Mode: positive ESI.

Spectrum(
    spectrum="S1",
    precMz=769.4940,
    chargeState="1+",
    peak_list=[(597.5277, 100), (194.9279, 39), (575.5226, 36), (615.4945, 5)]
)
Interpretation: The ion is C40H75NaO10P+. This scan alone may not settle the call. Retention time: 38.3 min.

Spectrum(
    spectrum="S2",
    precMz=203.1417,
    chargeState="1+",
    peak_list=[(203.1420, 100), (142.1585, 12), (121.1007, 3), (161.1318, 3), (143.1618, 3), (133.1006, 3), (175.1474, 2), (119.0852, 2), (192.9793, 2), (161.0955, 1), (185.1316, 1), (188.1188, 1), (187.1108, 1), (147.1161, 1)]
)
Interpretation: The ion is C14H19O+. Retention time: 37.1 min.

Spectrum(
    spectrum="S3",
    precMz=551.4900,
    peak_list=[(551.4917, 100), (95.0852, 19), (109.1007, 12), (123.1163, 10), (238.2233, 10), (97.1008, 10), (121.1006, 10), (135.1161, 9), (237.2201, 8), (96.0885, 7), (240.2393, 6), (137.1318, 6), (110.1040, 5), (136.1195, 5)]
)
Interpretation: Fragments with one fitting formula: 137.1318 C10H17+, 135.1161 C10H15+, 123.1163 C9H15+, 121.1006 C9H13+, 109.1007 C8H13+, 97.1008 C7H13+, 95.0852 C7H11+. Ranked ion formulas (unconfirmed): C37H63N2O+ 0.09. Retention time: 37.4 min.

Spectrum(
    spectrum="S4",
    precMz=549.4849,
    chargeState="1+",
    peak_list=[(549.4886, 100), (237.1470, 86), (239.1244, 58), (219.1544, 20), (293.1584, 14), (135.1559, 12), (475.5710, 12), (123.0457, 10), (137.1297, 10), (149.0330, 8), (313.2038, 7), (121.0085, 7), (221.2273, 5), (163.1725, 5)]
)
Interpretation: The ion is C35H65O4+. This scan alone may not settle the call. Retention time: 37.6 min.

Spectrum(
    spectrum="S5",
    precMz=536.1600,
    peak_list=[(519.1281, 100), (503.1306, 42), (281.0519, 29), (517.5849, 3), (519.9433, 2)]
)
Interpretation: Likely siloxane background ion. This scan alone may not settle the call. Retention time: 38.6 min.

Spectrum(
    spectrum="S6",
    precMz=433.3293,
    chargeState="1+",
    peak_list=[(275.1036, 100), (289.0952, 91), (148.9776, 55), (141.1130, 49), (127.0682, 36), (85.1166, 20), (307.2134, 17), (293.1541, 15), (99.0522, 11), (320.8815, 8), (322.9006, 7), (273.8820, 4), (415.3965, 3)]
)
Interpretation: Tentative composition C27H45O4+. Another ion of the same compound would help confirm this. Some main peaks are unassigned, so the spectrum may be mixed. Retention time: 37.7 min.

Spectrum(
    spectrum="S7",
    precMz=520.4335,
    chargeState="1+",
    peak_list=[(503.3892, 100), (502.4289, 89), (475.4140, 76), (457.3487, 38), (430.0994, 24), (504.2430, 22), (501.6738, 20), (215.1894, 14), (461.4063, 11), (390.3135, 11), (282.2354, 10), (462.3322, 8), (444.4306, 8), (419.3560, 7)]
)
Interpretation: Tentative composition C32H58NO4+. Retention time: 37.0 min.

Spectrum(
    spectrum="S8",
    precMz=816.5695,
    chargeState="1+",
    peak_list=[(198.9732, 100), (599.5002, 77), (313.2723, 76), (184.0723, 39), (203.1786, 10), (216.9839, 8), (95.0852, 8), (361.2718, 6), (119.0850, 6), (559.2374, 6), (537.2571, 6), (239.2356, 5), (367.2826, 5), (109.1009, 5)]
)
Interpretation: Fragments with one fitting formula: 119.0850 C9H11+, 95.0852 C7H11+. Retention time: 37.8 min.

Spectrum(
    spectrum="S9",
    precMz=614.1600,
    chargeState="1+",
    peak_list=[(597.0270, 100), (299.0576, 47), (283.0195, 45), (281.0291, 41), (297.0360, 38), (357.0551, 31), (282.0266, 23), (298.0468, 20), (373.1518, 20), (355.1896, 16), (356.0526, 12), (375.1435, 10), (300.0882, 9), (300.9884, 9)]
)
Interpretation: Likely siloxane background ion. This scan alone may not settle the call. Retention time: 37.6 min.

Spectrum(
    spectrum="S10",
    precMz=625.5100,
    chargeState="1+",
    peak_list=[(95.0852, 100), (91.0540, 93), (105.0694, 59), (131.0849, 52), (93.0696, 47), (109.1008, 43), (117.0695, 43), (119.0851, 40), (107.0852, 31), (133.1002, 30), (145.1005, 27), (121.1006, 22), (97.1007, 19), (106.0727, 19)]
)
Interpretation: Fragments with one fitting formula: 145.1005 C11H13+, 133.1002 C10H13+, 131.0849 C10H11+, 121.1006 C9H13+, 119.0851 C9H11+, 117.0695 C9H9+, 109.1008 C8H13+, 107.0852 C8H11+, 105.0694 C8H9+, 97.1007 C7H13+, 95.0852 C7H11+, 93.0696 C7H9+, 91.0540 C7H7+. Ranked ion formulas (unconfirmed): C36H69N2O6+ 0.24. Retention time: 37.1 min.

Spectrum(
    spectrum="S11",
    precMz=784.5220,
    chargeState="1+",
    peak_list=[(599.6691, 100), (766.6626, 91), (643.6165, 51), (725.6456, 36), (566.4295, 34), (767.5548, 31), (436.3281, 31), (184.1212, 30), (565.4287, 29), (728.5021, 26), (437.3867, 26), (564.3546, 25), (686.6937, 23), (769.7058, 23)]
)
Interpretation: Tentative composition C48H70N3O6+. Another ion of the same compound would help confirm this. Some main peaks are unassigned, so the spectrum may be mixed. Retention time: 36.8 min.

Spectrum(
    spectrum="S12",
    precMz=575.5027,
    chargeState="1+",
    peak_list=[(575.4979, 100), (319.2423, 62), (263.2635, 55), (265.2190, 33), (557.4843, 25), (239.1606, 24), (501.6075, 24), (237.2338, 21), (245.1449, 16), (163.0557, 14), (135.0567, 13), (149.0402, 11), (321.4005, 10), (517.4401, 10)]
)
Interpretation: The ion is C37H67O4+. This scan alone may not settle the call. Some main peaks are unassigned, so the spectrum may be mixed. Retention time: 37.3 min.

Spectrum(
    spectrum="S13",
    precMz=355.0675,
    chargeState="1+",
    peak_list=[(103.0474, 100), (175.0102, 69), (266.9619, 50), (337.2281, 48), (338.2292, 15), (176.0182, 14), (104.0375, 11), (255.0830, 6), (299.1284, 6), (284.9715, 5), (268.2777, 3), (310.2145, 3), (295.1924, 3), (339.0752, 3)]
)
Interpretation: Likely siloxane background ion. This scan alone may not settle the call. Retention time: 37.2 min.

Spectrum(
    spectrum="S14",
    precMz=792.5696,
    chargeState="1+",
    peak_list=[(575.5009, 100, "C37H67O4+"), (198.9734, 31), (337.2722, 8, "C21H37O3+"), (313.2727, 7, "C19H37O3+"), (95.0853, 6, "C7H11+"), (263.2361, 5, "C18H31O+"), (109.1009, 4, "C8H13+"), (239.2358, 4, "C16H31O+"), (123.1164, 4), (184.0726, 3), (216.9836, 2)]
)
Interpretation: Tentative composition C42H83NO10P+. Retention time: 38.2 min.

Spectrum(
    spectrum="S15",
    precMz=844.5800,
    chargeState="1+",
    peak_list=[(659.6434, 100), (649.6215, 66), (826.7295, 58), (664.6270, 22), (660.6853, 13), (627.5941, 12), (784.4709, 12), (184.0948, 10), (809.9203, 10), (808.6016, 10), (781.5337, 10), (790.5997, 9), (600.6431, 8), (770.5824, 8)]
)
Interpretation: Tentative composition C49H83NO8P+. This scan alone may not settle the call. Retention time: 36.6 min.

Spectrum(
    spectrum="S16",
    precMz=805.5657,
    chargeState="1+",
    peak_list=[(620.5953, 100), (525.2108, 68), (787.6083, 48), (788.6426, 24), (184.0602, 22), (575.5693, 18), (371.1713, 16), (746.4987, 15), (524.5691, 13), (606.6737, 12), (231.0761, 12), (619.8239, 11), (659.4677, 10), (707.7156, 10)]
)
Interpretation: Tentative composition C42H82N2O10P+. Retention time: 38.4 min.

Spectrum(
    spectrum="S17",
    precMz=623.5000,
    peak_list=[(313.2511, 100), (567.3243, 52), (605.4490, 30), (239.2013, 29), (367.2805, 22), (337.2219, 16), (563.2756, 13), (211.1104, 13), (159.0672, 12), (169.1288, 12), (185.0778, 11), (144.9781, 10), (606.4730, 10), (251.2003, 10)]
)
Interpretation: Tentative composition C41H67O4+. Retention time: 38.2 min.

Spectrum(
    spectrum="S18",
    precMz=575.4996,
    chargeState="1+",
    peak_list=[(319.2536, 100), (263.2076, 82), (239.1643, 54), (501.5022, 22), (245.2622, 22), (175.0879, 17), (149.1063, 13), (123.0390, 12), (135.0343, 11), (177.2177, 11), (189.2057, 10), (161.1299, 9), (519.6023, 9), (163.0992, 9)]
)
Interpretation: The ion is C37H67O4+. This scan alone may not settle the call. Some main peaks are unassigned, so the spectrum may be mixed. Retention time: 38.3 min.

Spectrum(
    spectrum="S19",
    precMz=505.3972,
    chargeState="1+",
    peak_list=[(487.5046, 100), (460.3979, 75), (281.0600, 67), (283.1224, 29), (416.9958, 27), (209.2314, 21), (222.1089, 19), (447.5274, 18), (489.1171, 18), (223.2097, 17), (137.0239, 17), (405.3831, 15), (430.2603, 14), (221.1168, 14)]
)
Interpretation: Tentative composition C30H53N2O4+. This scan alone may not settle the call. Some main peaks are unassigned, so the spectrum may be mixed. Retention time: 37.8 min.

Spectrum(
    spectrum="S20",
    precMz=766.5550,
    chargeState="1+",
    peak_list=[(549.4847, 100, "C35H65O4+"), (198.9732, 35), (311.2564, 9, "C19H35O3+"), (184.0723, 7, "C5H15NO4P+"), (313.2721, 7, "C19H37O3+"), (237.2200, 6, "C16H29O+"), (239.2359, 4), (95.0853, 4), (109.1009, 3), (123.1162, 3), (216.9835, 3), (199.9764, 2), (135.1161, 2), (121.1007, 2)]
)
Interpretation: Tentative composition C40H81NO10P+. Retention time: 37.4 min.

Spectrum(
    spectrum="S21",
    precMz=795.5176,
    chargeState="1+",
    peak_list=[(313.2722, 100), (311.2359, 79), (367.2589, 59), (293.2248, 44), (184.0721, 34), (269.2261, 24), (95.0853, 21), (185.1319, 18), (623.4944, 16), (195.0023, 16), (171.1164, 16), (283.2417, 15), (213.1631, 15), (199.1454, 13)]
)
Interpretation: Fragments with one fitting formula: 171.1164 C13H15+, 95.0853 C7H11+. Retention time: 37.3 min.

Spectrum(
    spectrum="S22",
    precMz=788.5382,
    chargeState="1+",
    peak_list=[(603.6073, 100, "C41H79O2+"), (184.0243, 15, "C7H6NO5+"), (770.6589, 14), (599.6609, 5), (771.6198, 5), (647.6857, 4), (769.9551, 3), (604.4635, 3), (505.1683, 2), (185.0355, 2), (690.7566, 2)]
)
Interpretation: Tentative composition C42H79NO10P+. Likely class: Glycerophospholipids. Retention time: 38.7 min.

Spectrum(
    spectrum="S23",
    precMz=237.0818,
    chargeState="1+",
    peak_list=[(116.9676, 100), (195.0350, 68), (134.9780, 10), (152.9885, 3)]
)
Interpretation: Likely calcium adduct ion: CaC8H21O3S+. Retention time: 37.7 min.

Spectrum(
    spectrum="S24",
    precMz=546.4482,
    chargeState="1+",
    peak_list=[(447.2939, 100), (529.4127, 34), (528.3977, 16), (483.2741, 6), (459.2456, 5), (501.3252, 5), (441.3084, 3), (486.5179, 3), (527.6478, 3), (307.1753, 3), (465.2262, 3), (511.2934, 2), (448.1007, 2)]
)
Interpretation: Tentative composition C34H60NO4+. This scan alone may not settle the call. Some main peaks are unassigned, so the spectrum may be mixed. Retention time: 37.2 min.

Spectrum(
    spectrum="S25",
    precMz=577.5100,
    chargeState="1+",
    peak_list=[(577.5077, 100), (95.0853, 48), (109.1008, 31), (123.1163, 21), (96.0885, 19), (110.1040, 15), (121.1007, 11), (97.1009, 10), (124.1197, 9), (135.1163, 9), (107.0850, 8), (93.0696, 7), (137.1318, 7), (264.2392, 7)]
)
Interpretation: Fragments with one fitting formula: 137.1318 C10H17+, 135.1163 C10H15+, 123.1163 C9H15+, 121.1007 C9H13+, 109.1008 C8H13+, 107.0850 C8H11+, 97.1009 C7H13+, 95.0853 C7H11+, 93.0696 C7H9+. Retention time: 38.3 min.

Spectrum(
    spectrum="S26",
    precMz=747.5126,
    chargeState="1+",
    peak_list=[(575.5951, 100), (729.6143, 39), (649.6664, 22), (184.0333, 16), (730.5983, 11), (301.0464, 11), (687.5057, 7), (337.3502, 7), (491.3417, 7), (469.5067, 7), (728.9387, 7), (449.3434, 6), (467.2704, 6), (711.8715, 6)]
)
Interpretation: Tentative composition C40H76O10P+. Another ion of the same compound would help confirm this. Some main peaks are unassigned, so the spectrum may be mixed. Retention time: 38.3 min.

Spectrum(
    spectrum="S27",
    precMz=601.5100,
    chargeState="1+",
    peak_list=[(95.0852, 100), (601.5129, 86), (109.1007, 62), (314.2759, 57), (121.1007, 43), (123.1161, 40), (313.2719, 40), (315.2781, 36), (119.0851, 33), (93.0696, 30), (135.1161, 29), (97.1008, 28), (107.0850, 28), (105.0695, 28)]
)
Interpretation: Fragments with one fitting formula: 135.1161 C10H15+, 123.1161 C9H15+, 121.1007 C9H13+, 119.0851 C9H11+, 109.1007 C8H13+, 107.0850 C8H11+, 105.0695 C8H9+, 97.1008 C7H13+, 95.0852 C7H11+, 93.0696 C7H9+. Retention time: 37.9 min.

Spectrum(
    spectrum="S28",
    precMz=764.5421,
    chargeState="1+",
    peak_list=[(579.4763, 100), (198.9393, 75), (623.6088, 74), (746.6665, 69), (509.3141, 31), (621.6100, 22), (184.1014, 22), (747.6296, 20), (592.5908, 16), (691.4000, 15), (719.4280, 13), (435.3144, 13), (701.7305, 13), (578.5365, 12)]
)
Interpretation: Tentative composition C40H79NO10P+. This scan alone may not settle the call. Some main peaks are unassigned, so the spectrum may be mixed. Retention time: 38.1 min.

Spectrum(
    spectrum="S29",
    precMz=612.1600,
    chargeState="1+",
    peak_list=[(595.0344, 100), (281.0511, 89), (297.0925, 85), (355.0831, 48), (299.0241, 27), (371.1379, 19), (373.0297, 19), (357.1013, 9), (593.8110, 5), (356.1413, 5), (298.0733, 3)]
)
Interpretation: Likely siloxane background ion. This scan alone may not settle the call. Retention time: 37.5 min.

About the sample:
Organism: Mus musculus
MS platform: LTQ Orbitrap Velos
Time: 1 days
Material: lung
Method: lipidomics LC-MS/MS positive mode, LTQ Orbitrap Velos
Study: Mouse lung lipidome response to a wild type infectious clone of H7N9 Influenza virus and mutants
